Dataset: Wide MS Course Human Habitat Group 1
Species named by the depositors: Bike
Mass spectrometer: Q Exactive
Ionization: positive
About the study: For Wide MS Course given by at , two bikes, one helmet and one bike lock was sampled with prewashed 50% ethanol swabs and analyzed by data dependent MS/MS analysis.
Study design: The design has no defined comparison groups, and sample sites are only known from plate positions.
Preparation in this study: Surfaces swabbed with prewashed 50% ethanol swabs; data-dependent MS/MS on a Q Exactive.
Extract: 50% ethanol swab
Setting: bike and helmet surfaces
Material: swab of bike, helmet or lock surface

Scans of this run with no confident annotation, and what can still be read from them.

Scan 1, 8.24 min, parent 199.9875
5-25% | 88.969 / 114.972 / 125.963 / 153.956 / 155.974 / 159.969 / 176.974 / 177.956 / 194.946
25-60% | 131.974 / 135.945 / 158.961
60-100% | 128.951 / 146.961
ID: Likely inorganic or metal-containing ion. (p = 0.80)

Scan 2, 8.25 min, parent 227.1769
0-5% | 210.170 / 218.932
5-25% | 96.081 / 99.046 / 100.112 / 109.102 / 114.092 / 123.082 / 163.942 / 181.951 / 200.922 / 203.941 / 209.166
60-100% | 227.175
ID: Tentative composition C12H23N2O2+. (p = 0.83).
Peak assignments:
- m/z 96.081 C6H10N+
- m/z 100.112 C6H14N+
- m/z 109.102 C8H13+
- m/z 114.092 C6H12NO+
- m/z 209.166 C12H21N2O+ loss of H2O
- m/z 227.175 precursor

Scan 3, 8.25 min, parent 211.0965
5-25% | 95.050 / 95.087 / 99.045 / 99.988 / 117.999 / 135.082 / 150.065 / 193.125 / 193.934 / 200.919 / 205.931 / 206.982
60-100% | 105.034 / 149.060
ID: [M+H]+ of C11H14O4; best candidate, uncertain: 2-(2-Hydroxyethoxy)ethyl benzoate, O=C(OCCOCCO)c1ccccc1. Class: Benzene and substituted derivatives. (p = 0.56).
Candidates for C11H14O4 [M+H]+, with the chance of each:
- 2-(2-Hydroxyethoxy)ethyl benzoate, O=C(OCCOCCO)c1ccccc1: 0.56
- none of these: 0.44
Peak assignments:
- m/z 99.045 C5H7O2+
- m/z 105.034 C7H5O+
- m/z 149.060 C9H9O2+ loss of C2H6O2
